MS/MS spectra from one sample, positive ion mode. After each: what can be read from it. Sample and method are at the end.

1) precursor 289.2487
163.1483(4%) = C12H19+
180.1748(11%) = C12H22N+
208.1697(6%) = C13H22NO+
226.1804(100%) = C13H24NO2+
244.1911(6%) = C13H26NO3+
Call: Best ion formula, uncertain: C15H33N2O3+. (p = 0.61). tR 449 s.

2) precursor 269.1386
93.0700(14%) = C7H9+
95.0496(17%) = C6H7O+
95.0856(17%) = C7H11+
99.0442(44%) = C5H7O2+
107.0857(26%) = C8H11+
109.0650(18%) = C7H9O+
109.1015(14%) = C8H13+
123.0805(41%) = C8H11O+
127.0755(18%) = C7H11O2+
135.0806(19%) = C9H11O+
137.0966(18%) = C9H13O+
139.1115(17%) = C9H15O+
149.0963(20%) = C10H13O+
163.0757(22%) = C10H11O2+
167.1067(32%) = C10H15O2+
175.1118(22%) = C12H15O+
195.1017(100%) = C11H15O3+
209.1171(22%) = C12H17O3+
233.1541(23%)
237.1126(68%) = C13H17O4+
251.1639(17%)
269.1384(24%) = precursor
Call: Ion C14H21O5+, likely [M+H]+ of C14H20O5; structure open. (p = 0.88). tR 446 s.

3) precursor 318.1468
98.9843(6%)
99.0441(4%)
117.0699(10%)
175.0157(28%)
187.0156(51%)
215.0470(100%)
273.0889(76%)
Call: Neutral losses: C2H7N to 273.0889. Candidate ion formulas, none certain: C14H25NO5P+ (95% of fragment height); C19H21NNaO2+ (95% of fragment height). If right, neutral C14H24NO5P, [M+H]+. If C14H25NO5P+: main product ions: 273.0889 C12H18O5P+, 215.0470 C9H12O4P+, 187.0156 C7H8O4P+, 175.0157 C6H8O4P+, 117.0699 C9H9+, 99.0441 C5H7O2+, 98.9843 H4O4P+. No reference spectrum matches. tR 443 s.

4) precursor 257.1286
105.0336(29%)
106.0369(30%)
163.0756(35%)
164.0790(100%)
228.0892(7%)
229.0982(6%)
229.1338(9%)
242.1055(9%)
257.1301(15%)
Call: The ion is C15H17N2O2+. Much of the strong signal is not assigned to this ion. tR 447 s.

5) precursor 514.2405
89.0598(13%) = C4H9O2+
107.0704(18%) = C4H11O3+
111.0442(17%) = C6H7O2+
129.0546(4%) = C6H9O3+
155.0704(56%) = C8H11O3+
173.0811(35%) = C8H13O4+
199.0965(6%) = C10H15O4+
217.1074(78%) = C10H17O5+
219.0767(100%) = C11H11N2O3+
261.1336(20%) = C12H21O6+
263.1027(5%) = C13H15N2O4+
281.1136(40%) = C13H17N2O5+
323.1697(7%) = C14H27O8+
325.1400(10%) = C15H21N2O6+
391.1512(6%)
435.1755(7%) = C21H27N2O8+
479.1988(5%)
497.2135(30%) = C23H33N2O10+
Call: Best ion formula, uncertain: C23H36N3O10+. (p = 0.53). tR 444 s.

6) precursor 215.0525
81.0700(12%)
82.0736(9%)
83.0858(4%)
85.0650(4%)
95.0857(28%)
96.0889(23%)
97.0648(5%)
109.1012(8%)
119.0858(4%)
134.1046(5%)
137.0962(4%)
155.0861(10%) = C12H11+
162.1359(23%)
170.1542(5%)
175.0155(9%)
180.1463(11%)
187.0158(7%)
198.0499(100%) = C13H10S+•
215.0526(94%) = precursor
Call: Best ion formula, uncertain: C13H11OS+. (p = 0.75). tR 441 s.
Ranked candidates for C13H10OS [M+H]+: 9H-thioxanthene 10-oxide, O=S1c2ccccc2Cc2ccccc21: 22% | 1-methyldibenzothiophene 5-oxide, Cc1cccc2c1-c1ccccc1S2=O: 4% | something else: 74%

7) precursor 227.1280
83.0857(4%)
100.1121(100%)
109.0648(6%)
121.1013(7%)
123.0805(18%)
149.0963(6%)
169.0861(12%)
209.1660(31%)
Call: Ion C12H19O4+, likely [M+H]+ of C12H18O4; structure open. Much of the strong signal is not assigned to this ion. tR 441 s.

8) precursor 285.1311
75.0443(6%) = C3H7O2+
85.0652(4%) = C5H9O+
95.0856(6%) = C7H11+
97.0648(7%) = C6H9O+
99.0441(7%) = C5H7O2+
111.0053(43%) = C3H4NaO3+
121.0649(5%) = C8H9O+
123.0417(100%) = C5H8NaO2+
138.0660(6%)
139.0366(8%) = C5H8NaO3+
145.1012(5%) = C11H13+
153.0522(15%) = C6H10NaO3+
164.0789(4%)
168.0757(6%)
168.1015(4%)
169.0837(42%) = C7H14NaO3+
169.1230(5%) = C10H17O2+
185.0791(6%) = C7H14NaO4+
189.1266(5%)
207.1378(4%)
249.1856(5%)
285.1295(14%) = precursor
Call: Best ion formula, uncertain: C12H22NaO6+. (p = 0.56). tR 437 s.

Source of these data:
Source given for the study: environmental samples
MS platform: Q Exactive
Study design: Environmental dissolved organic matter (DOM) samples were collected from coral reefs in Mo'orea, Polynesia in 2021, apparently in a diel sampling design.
Setting: coral reef
Material: reef water dissolved organic matter
Study: Moorea2021 Diel PearlJam Recharge
Tags: Coral reefs, DOM
